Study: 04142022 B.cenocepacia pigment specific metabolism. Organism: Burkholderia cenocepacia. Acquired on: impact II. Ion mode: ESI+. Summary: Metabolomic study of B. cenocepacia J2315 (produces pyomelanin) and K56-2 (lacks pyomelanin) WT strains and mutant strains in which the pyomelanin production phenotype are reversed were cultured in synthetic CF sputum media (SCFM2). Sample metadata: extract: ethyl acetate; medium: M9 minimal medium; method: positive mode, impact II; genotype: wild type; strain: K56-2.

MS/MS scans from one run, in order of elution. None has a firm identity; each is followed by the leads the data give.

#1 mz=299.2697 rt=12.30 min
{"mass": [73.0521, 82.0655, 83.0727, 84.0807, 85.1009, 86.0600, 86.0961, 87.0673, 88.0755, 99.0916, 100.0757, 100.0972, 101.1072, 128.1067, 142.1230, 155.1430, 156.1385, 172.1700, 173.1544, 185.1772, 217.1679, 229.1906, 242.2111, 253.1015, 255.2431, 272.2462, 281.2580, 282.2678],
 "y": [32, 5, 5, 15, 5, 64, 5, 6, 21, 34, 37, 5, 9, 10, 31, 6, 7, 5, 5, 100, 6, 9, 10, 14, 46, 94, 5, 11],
 "assignment": ["", "C5H8N+", "", "C5H10N+", "C6H13+", "C4H8NO+", "C5H12N+", "", "C4H10NO+", "C5H11N2+", "C5H10NO+", "", "C5H13N2+", "C7H14NO+", "C8H16NO+", "C10H19O+", "C9H18NO+", "C10H22NO+", "C10H21O2+", "", "", "C12H25N2O2+", "C14H28NO2+", "", "C15H31N2O+", "", "C17H33N2O+", ""]}
Best ion formula, uncertain: C17H35N2O2+.

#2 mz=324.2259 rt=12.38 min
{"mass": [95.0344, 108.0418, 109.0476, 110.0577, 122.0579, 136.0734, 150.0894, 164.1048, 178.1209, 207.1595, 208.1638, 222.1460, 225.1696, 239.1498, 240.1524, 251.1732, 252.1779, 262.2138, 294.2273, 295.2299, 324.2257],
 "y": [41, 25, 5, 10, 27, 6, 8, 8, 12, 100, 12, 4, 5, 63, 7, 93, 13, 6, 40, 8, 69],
 "assignment": ["", "C4H7NNaO+", "", "C4H9NNaO+", "C5H9NNaO+", "C6H11NNaO+", "C7H13NNaO+", "C8H15NNaO+", "C9H17NNaO+", "", "", "", "", "", "", "C12H24N2NaO2+", "", "", "", "", "C15H31N3NaO3+ precursor"]}
C15H31N3NaO3+; most likely C15H31N3O3 as [M+Na]+. No structure assigned. Another ion of the same compound would help confirm this.

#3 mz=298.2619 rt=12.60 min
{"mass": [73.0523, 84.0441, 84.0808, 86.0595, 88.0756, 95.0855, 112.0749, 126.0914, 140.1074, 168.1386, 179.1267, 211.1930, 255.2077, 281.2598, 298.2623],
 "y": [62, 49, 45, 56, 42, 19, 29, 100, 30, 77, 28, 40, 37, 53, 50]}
Fragments with one fitting formula: 95.0855 C7H11+, 88.0756 C4H10NO+, 86.0595 C4H8NO+, 84.0808 C5H10N+, 84.0441 C4H6NO+. Often a marker: 84.0808 (lysine or pipecolate immonium), 84.0441 (glutamate or glutamine fragment); isomers are possible.

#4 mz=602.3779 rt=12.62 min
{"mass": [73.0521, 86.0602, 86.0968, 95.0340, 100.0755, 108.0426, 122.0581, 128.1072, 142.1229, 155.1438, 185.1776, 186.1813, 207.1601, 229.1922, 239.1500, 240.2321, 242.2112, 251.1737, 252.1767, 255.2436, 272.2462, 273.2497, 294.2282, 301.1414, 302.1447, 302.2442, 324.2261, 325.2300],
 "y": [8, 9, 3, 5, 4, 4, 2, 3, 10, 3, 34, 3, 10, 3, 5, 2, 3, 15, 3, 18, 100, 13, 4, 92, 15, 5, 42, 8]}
Fragments with one fitting formula: 142.1229 C8H16NO+, 86.0602 C4H8NO+.

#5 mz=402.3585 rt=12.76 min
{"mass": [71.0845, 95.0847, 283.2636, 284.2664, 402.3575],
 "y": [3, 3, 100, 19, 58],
 "assignment": ["", "", "C18H35O2+", "", "C23H48NO4+ precursor"]}
Likely 2-hexadecanoyloxyethyl-bis(2-hydroxyethyl)-methylazanium, CCCCCCCCCCCCCCCC(=O)OCC[N+](C)(CCO)CCO or a close isomer (C23H48NO4, [M]+).
Candidates, with the chance of each: 2-hexadecanoyloxyethyl-bis(2-hydroxyethyl)-methylazanium, CCCCCCCCCCCCCCCC(=O)OCC[N+](C)(CCO)CCO as [M]+, p=70%; 2-[2-[2-(methylamino)ethoxy]ethoxy]ethyl hexadecanoate, CCCCCCCCCCCCCCCC(=O)OCCOCCOCCNC as [M+H]+, p=5%; something else, p=25%

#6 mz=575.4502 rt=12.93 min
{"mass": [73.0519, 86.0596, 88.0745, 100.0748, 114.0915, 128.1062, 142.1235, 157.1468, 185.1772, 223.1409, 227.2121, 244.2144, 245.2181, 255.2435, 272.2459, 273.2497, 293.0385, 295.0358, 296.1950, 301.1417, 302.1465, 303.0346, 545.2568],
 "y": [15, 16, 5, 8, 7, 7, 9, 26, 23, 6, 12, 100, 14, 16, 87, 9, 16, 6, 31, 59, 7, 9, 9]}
Fragments with one fitting formula: 142.1235 C8H16NO+, 114.0915 C6H12NO+, 86.0596 C4H8NO+.

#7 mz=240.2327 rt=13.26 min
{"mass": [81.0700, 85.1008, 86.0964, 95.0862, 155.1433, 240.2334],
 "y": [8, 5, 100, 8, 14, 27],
 "assignment": ["C6H9+", "C6H13+", "C5H12N+", "C7H11+", "C10H19O+", "C15H30NO+ precursor"]}
C15H30NO+; most likely C15H29NO as [M+H]+. No structure assigned.

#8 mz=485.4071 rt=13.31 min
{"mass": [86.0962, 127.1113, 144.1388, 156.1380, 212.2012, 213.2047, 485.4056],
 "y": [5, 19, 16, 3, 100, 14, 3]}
Fragments with one fitting formula: 144.1388 C8H18NO+. Tentative formulas, best first: C26H53N4O4+ (score 0.13, explains 86%).

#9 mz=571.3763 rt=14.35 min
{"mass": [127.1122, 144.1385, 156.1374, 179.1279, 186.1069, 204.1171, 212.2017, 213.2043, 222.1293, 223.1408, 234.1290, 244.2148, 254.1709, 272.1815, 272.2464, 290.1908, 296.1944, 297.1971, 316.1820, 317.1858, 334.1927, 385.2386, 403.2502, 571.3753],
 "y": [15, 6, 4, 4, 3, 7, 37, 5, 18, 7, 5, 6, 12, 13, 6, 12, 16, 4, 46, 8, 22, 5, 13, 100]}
Fragments with one fitting formula: 144.1385 C8H18NO+, 127.1122 C8H15O+.

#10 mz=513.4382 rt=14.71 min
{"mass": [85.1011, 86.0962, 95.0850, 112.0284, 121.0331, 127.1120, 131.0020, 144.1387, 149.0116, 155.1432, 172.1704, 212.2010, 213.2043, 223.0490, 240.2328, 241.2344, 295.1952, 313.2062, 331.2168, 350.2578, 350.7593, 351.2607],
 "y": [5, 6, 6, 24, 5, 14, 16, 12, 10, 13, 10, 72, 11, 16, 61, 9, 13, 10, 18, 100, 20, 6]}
Fragments with one fitting formula: 172.1704 C10H22NO+, 155.1432 C10H19O+, 144.1387 C8H18NO+, 127.1120 C8H15O+, 95.0850 C7H11+, 86.0962 C5H12N+, 85.1011 C6H13+.

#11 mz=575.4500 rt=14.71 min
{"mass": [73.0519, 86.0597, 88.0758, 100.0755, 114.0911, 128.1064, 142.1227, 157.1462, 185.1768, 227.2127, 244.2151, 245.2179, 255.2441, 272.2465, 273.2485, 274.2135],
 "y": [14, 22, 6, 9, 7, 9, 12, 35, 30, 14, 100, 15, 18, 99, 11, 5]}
Fragments with one fitting formula: 88.0758 C4H10NO+, 86.0597 C4H8NO+.

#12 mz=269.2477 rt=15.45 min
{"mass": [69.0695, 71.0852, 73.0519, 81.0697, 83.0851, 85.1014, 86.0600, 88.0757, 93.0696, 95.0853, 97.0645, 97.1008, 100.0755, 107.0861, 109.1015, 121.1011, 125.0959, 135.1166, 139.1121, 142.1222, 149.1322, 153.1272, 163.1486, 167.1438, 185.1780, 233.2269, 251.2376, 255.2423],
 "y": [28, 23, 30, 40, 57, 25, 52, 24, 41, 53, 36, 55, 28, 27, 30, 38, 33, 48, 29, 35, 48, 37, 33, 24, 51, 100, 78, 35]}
Precursor loses H2O to 251.2376, 2 H2O to 233.2269. Fragments with one fitting formula: 167.1438 C11H19O+, 139.1121 C9H15O+, 109.1015 C8H13+, 97.1008 C7H13+, 95.0853 C7H11+, 85.1014 C6H13+, 83.0851 C6H11+, 81.0697 C6H9+, 71.0852 C5H11+, 69.0695 C5H9+.

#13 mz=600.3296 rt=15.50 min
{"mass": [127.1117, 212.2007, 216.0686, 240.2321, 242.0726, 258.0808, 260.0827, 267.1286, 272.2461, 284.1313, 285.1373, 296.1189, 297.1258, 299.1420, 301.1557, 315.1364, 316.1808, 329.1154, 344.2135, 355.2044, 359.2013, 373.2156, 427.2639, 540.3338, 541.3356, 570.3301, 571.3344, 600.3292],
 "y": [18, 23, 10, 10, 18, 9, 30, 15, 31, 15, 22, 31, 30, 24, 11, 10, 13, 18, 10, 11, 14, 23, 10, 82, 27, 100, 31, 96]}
Unassigned.

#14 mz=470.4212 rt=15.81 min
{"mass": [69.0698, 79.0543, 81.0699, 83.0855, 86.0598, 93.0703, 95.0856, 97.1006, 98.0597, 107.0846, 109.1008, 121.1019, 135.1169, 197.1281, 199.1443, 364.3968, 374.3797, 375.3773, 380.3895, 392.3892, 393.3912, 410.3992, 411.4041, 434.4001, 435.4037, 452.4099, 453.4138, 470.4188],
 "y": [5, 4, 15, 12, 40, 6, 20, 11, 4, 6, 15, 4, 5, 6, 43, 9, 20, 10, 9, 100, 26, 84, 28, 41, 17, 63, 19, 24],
 "assignment": ["C5H9+", "C6H7+", "C6H9+", "C6H11+", "C4H8NO+", "C7H9+", "C7H11+", "C7H13+", "C5H8NO+", "C8H11+", "C8H13+", "", "C10H15+", "", "", "", "C26H48N+", "", "C25H50NO+", "C26H50NO+", "", "C26H52NO2+", "", "C28H52NO2+", "", "C28H54NO3+", "", "C28H56NO4+ precursor"]}
Tentatively the lipid Cer 28:1;O3 (C28H55NO4, [M+H]+).

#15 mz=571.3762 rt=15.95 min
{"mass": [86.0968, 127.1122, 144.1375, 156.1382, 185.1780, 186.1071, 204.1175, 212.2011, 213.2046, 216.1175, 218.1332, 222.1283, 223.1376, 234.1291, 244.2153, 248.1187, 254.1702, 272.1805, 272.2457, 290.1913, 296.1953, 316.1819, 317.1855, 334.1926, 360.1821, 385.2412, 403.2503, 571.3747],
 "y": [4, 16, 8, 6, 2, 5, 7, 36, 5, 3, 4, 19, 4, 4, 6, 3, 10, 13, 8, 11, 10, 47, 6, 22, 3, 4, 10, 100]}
Fragments with one fitting formula: 127.1122 C8H15O+, 86.0968 C5H12N+.

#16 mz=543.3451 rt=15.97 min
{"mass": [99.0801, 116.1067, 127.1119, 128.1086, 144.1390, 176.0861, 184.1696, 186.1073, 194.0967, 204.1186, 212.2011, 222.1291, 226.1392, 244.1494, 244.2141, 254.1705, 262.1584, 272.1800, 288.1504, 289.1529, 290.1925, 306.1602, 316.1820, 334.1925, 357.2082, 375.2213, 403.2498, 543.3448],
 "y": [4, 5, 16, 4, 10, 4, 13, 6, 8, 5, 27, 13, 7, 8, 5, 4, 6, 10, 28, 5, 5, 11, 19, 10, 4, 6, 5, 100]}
Fragments with one fitting formula: 144.1390 C8H18NO+.

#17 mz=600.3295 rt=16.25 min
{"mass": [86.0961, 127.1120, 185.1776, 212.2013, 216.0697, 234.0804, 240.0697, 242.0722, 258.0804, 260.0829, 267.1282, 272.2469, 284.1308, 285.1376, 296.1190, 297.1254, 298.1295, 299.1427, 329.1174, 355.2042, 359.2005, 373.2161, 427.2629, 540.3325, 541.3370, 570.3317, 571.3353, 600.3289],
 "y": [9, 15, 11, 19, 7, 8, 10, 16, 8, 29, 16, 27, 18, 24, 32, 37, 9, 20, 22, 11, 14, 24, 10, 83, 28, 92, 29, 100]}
Fragments with one fitting formula: 127.1120 C8H15O+, 86.0961 C5H12N+. Tentative formulas, best first: C30H51NO9P+ (score 0.27, explains 90%).

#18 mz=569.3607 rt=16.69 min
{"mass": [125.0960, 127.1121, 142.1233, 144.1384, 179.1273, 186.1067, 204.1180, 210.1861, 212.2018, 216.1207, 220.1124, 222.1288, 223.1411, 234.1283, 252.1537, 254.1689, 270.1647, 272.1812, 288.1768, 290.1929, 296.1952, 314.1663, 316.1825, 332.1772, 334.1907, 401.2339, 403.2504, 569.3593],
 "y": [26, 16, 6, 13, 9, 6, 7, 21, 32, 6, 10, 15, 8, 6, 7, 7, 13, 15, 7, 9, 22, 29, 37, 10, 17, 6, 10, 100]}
Fragments with one fitting formula: 142.1233 C8H16NO+, 127.1121 C8H15O+.

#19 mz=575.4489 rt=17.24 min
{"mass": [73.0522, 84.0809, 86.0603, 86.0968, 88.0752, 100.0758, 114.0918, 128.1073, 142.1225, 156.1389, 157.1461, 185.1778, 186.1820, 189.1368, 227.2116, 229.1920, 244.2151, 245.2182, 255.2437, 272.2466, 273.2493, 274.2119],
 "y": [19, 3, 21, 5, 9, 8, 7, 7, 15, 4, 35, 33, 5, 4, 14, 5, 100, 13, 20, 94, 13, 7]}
Fragments with one fitting formula: 128.1073 C7H14NO+, 114.0918 C6H12NO+, 88.0752 C4H10NO+, 86.0603 C4H8NO+.
